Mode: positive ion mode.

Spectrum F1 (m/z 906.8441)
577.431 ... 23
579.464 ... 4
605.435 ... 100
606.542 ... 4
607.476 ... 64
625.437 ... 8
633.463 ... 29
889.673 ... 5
Ion formula probably C57H112NO6+. Some main peaks are unassigned, so the spectrum may be mixed. Retention 28.9 min.

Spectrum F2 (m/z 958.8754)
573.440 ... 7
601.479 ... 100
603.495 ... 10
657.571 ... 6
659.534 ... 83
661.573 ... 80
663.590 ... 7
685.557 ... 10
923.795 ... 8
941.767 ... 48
Ion formula probably C61H116NO6+. Some main peaks are unassigned, so the spectrum may be mixed. Retention 28.9 min.

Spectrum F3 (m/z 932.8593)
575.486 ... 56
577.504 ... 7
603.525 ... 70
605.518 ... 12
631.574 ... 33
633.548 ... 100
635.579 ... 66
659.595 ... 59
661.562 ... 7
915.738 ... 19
The ion is C59H114NO6+. Retention 28.9 min.

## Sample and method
Organism: Homo sapiens
Instrument: LTQ Velos ETD
Material: blood plasma
Method: LC-MS/MS lipidomics positive mode
Clinical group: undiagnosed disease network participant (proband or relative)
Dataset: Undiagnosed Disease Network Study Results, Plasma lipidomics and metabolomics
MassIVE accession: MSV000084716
